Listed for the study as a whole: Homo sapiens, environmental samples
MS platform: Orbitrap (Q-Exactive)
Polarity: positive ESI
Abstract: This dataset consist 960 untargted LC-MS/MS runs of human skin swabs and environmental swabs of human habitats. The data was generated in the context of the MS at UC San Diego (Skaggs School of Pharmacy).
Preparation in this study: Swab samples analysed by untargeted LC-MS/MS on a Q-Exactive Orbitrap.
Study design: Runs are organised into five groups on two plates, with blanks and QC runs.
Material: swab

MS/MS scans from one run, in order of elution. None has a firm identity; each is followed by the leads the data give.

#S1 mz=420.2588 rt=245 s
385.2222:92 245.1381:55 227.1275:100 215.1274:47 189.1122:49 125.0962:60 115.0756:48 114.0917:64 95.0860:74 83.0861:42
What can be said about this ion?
Best ion formula, uncertain: C20H38NO8+.
Peaks:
  83.0861 = C6H11+
  95.0860 = C7H11+
  115.0756 = C6H11O2+
  189.1122 = C9H17O4+
  215.1274 = C11H19O4+
  227.1275 = C12H19O4+
  245.1381 = C12H21O5+
  385.2222 = C20H33O7+

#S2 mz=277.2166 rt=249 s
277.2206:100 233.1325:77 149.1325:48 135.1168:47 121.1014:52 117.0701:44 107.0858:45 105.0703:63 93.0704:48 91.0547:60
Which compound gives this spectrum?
Low-mass fragments fit 149.1325 C11H17+, 135.1168 C10H15+, 121.1014 C9H13+, 117.0701 C9H9+, 107.0858 C8H11+, 105.0703 C8H9+, 93.0704 C7H9+, 91.0547 C7H7+.

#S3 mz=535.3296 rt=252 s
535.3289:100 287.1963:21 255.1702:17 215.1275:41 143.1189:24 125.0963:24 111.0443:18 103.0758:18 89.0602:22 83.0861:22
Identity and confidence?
Low-mass fragments fit 111.0443 C6H7O2+, 103.0758 C5H11O2+, 89.0602 C4H9O2+, 83.0861 C6H11+.

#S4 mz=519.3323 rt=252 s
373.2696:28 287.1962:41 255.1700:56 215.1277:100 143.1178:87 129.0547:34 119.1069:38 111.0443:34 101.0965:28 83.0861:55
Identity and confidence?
Best ion formula, uncertain: C30H47O7+. This scan alone may not settle the call.
Peaks:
  83.0861 = C6H11+
  101.0965 = C6H13O+
  111.0443 = C6H7O2+
  119.1069 = C6H15O2+
  129.0547 = C6H9O3+
  215.1277 = C11H19O4+

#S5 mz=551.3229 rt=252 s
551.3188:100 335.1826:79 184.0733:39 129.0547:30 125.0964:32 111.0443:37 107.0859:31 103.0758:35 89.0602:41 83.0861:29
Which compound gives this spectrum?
Low-mass fragments fit 129.0547 C6H9O3+, 111.0443 C6H7O2+, 107.0859 C8H11+, 103.0758 C5H11O2+, 89.0602 C4H9O2+, 83.0861 C6H11+.

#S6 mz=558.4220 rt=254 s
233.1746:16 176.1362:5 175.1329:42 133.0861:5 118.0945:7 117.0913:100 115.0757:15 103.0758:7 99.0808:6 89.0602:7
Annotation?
Tentatively PPG (9), CC(O)COC(C)COC(C)COC(C)COC(C)COC(C)COC(C)COC(C)COC(C)CO (C27H56O10, [M+NH4]+). Class: Organooxygen compounds.
Peaks:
  89.0602 = C4H9O2+
  99.0808 = C6H11O+
  103.0758 = C5H11O2+
  115.0757 = C6H11O2+
  117.0913 = C6H13O2+
  175.1329 = C9H19O3+
  233.1746 = C12H25O4+
Chance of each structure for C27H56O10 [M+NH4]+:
  PPG (9), CC(O)COC(C)COC(C)COC(C)COC(C)COC(C)COC(C)COC(C)COC(C)CO, p=0.65
  something else, p=0.35

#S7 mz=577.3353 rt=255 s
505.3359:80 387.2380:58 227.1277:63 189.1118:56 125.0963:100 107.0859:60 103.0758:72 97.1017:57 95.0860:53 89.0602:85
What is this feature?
Formula candidates: C32H49O9+, score 0.86. Assuming C32H49O9+: assigned ions: 387.2380 C20H35O7+, 227.1277 C12H19O4+, 189.1118 C9H17O4+, 107.0859 C8H11+, 103.0758 C5H11O2+, 97.1017 C7H13+, 95.0860 C7H11+.

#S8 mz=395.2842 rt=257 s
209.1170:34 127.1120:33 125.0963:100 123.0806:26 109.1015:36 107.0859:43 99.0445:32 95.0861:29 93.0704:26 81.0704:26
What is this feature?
Low-mass fragments fit 127.1120 C8H15O+, 109.1015 C8H13+, 107.0859 C8H11+, 99.0445 C5H7O2+, 95.0861 C7H11+, 93.0704 C7H9+, 81.0704 C6H9+.

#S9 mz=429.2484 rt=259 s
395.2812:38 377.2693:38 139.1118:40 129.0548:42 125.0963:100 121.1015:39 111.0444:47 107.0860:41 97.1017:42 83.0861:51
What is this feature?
Best ion formula, uncertain: C22H37O8+.
Peaks:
  83.0861 = C6H11+
  97.1017 = C7H13+
  107.0860 = C8H11+
  111.0444 = C6H7O2+
  121.1015 = C9H13+
  129.0548 = C6H9O3+
  139.1118 = C9H15O+

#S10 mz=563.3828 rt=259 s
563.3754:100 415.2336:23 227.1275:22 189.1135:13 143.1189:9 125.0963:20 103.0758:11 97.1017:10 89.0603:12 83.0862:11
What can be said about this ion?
Low-mass fragments fit 103.0758 C5H11O2+, 97.1017 C7H13+, 89.0603 C4H9O2+, 83.0862 C6H11+.

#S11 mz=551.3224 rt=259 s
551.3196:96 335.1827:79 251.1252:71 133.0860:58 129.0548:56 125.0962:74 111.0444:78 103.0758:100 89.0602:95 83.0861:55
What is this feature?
Low-mass fragments fit 129.0548 C6H9O3+, 111.0444 C6H7O2+, 103.0758 C5H11O2+, 89.0602 C4H9O2+, 83.0861 C6H11+.

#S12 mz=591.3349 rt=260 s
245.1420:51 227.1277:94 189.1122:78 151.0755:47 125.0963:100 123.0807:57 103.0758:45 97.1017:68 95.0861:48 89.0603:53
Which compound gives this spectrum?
Low-mass fragments fit 103.0758 C5H11O2+, 97.1017 C7H13+, 95.0861 C7H11+, 89.0603 C4H9O2+.

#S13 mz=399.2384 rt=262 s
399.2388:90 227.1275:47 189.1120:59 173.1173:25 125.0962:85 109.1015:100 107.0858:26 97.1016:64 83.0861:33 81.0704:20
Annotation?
C21H35O7+; most likely C21H34O7 as [M+H]+. No structure assigned.
Peaks:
  81.0704 = C6H9+
  83.0861 = C6H11+
  97.1016 = C7H13+
  107.0858 = C8H11+
  109.1015 = C8H13+
  173.1173 = C9H17O3+
  189.1120 = C9H17O4+
  227.1275 = C12H19O4+
  399.2388 = C21H35O7+ precursor

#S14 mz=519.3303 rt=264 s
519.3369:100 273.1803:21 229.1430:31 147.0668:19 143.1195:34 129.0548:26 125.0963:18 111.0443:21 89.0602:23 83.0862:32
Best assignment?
Low-mass fragments fit 147.0668 C7H7N4+, 129.0548 C6H9O3+, 111.0443 C6H7O2+, 89.0602 C4H9O2+, 83.0862 C6H11+.

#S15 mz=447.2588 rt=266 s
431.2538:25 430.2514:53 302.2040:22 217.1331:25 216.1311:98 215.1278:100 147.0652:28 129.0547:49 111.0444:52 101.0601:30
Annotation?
Ion formula C22H39O9+; adduct and structure open. This scan alone may not settle the call. Much of the strong signal is not assigned to this ion.

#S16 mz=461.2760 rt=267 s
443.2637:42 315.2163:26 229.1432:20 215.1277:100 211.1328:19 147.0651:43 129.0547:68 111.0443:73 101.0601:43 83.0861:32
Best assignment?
C23H41O9+; most likely C23H40O9 as [M+H]+. No structure assigned.
Peaks:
  83.0861 = C6H11+
  101.0601 = C5H9O2+
  111.0443 = C6H7O2+
  129.0547 = C6H9O3+
  147.0651 = C6H11O4+
  211.1328 = C12H19O3+
  215.1277 = C11H19O4+
  229.1432 = C12H21O4+
  315.2163 = C17H31O5+
  443.2637 = C23H39O8+

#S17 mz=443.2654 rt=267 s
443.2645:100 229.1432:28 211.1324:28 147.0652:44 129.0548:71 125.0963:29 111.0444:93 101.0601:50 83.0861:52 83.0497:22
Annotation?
Best ion formula, uncertain: C23H39O8+. This scan alone may not settle the call.
Peaks:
  83.0497 = C5H7O+
  83.0861 = C6H11+
  101.0601 = C5H9O2+
  111.0444 = C6H7O2+
  129.0548 = C6H9O3+
  147.0652 = C6H11O4+
  211.1324 = C12H19O3+
  229.1432 = C12H21O4+
  443.2645 = C23H39O8+ precursor

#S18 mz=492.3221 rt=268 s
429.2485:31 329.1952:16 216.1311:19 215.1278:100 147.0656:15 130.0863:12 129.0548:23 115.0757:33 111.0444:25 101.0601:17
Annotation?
Low-mass fragments fit 130.0863 C6H12NO2+, 129.0548 C6H9O3+, 115.0757 C6H11O2+, 111.0444 C6H7O2+, 101.0601 C5H9O2+.

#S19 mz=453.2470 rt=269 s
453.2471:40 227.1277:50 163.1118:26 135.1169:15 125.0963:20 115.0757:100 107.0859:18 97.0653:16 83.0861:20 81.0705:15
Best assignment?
The ion at 227.1277 would be the monomer if this is a proton-bound dimer. Low-mass fragments fit 163.1118 C11H15O+, 135.1169 C10H15+, 115.0757 C6H11O2+, 107.0859 C8H11+, 97.0653 C6H9O+, 83.0861 C6H11+, 81.0705 C6H9+. Formula candidates: C24H37O8+, score 0.44.

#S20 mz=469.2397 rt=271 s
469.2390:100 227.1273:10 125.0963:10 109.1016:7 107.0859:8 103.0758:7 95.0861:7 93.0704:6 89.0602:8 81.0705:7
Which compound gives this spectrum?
C22H38NaO9+; most likely C22H38O9 as [M+Na]+. No structure assigned. This scan alone may not settle the call.
Peaks:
  81.0705 = C6H9+
  89.0602 = C4H9O2+
  93.0704 = C7H9+
  95.0861 = C7H11+
  103.0758 = C5H11O2+
  107.0859 = C8H11+
  109.1016 = C8H13+
  227.1273 = C12H19O4+
  469.2390 = C22H38NaO9+ precursor

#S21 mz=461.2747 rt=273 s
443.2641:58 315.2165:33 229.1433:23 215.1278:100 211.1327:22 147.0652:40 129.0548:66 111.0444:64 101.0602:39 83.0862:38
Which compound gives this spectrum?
C23H41O9+; most likely C23H40O9 as [M+H]+. No structure assigned.
Peaks:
  83.0862 = C6H11+
  101.0602 = C5H9O2+
  111.0444 = C6H7O2+
  129.0548 = C6H9O3+
  147.0652 = C6H11O4+
  211.1327 = C12H19O3+
  215.1278 = C11H19O4+
  229.1433 = C12H21O4+
  315.2165 = C17H31O5+
  443.2641 = C23H39O8+

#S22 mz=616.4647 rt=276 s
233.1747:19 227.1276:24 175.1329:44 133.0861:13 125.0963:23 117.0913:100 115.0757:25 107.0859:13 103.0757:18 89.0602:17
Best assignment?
[M+NH4]+ of C30H62O11; probably PPG (10), CC(O)COC(C)COC(C)COC(C)COC(C)COC(C)COC(C)COC(C)COC(C)COC(C)CO or a near isomer. Class: Organooxygen compounds. This scan alone may not settle the call.
Peaks:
  89.0602 = C4H9O2+
  103.0757 = C5H11O2+
  107.0859 = C8H11+
  115.0757 = C6H11O2+
  117.0913 = C6H13O2+
  175.1329 = C9H19O3+
  227.1276 = C12H19O4+
  233.1747 = C12H25O4+
Chance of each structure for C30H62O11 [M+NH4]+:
  PPG (10), CC(O)COC(C)COC(C)COC(C)COC(C)COC(C)COC(C)COC(C)COC(C)COC(C)CO, p=0.38
  CC(O)COC(C)COC(C)COC(C)COC(C)COCC(C)OCC(C)OCC(C)OCC(C)OCC(C)O, p=0.04
  something else, p=0.58

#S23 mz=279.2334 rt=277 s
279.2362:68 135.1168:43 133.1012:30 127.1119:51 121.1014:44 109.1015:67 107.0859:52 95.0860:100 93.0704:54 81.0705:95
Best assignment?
Low-mass fragments fit 135.1168 C10H15+, 127.1119 C8H15O+, 121.1014 C9H13+, 109.1015 C8H13+, 107.0859 C8H11+, 95.0860 C7H11+, 93.0704 C7H9+, 81.0705 C6H9+.

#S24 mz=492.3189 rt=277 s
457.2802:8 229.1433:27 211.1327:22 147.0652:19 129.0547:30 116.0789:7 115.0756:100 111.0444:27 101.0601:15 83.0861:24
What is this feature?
Best ion formula, uncertain: C24H46NO9+. This scan alone may not settle the call.
Peaks:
  83.0861 = C6H11+
  101.0601 = C5H9O2+
  111.0444 = C6H7O2+
  115.0756 = C6H11O2+
  129.0547 = C6H9O3+
  147.0652 = C6H11O4+
  211.1327 = C12H19O3+
  229.1433 = C12H21O4+
  457.2802 = C24H41O8+

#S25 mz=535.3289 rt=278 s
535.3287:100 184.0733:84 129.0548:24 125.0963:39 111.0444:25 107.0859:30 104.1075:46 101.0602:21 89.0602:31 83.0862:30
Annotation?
Low-mass fragments fit 129.0548 C6H9O3+, 111.0444 C6H7O2+, 107.0859 C8H11+, 104.1075 C5H14NO+, 101.0602 C5H9O2+, 89.0602 C4H9O2+, 83.0862 C6H11+.

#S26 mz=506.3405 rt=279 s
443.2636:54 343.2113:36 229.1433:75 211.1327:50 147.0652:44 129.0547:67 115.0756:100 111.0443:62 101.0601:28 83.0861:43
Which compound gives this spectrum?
Low-mass fragments fit 129.0547 C6H9O3+, 115.0756 C6H11O2+, 111.0443 C6H7O2+, 101.0601 C5H9O2+, 83.0861 C6H11+.

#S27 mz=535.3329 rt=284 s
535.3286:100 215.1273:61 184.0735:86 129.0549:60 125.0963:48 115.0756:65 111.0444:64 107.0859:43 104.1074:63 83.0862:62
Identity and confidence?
Low-mass fragments fit 129.0549 C6H9O3+, 115.0756 C6H11O2+, 111.0444 C6H7O2+, 107.0859 C8H11+, 104.1074 C5H14NO+, 83.0862 C6H11+.

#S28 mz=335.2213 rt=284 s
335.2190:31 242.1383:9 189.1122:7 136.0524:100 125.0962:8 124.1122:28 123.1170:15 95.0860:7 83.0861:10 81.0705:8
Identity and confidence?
Ion formula C20H31O4+; adduct and structure open. This scan alone may not settle the call.
Peaks:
  81.0705 = C6H9+
  83.0861 = C6H11+
  95.0860 = C7H11+
  123.1170 = C9H15+
  136.0524 = C8H8O2+•
  189.1122 = C9H17O4+
  335.2190 = C20H31O4+ precursor

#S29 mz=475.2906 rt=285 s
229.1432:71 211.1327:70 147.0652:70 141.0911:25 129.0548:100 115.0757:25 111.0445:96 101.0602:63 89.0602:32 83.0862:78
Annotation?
Best ion formula, uncertain: C24H43O9+. This ion alone may not settle the call.
Peaks:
  83.0862 = C6H11+
  89.0602 = C4H9O2+
  101.0602 = C5H9O2+
  111.0445 = C6H7O2+
  115.0757 = C6H11O2+
  129.0548 = C6H9O3+
  141.0911 = C8H13O2+
  147.0652 = C6H11O4+
  211.1327 = C12H19O3+
  229.1432 = C12H21O4+

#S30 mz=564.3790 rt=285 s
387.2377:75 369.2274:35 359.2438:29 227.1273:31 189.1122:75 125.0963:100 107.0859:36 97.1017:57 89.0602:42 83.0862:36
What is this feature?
Low-mass fragments fit 107.0859 C8H11+, 97.1017 C7H13+, 89.0602 C4H9O2+, 83.0862 C6H11+.
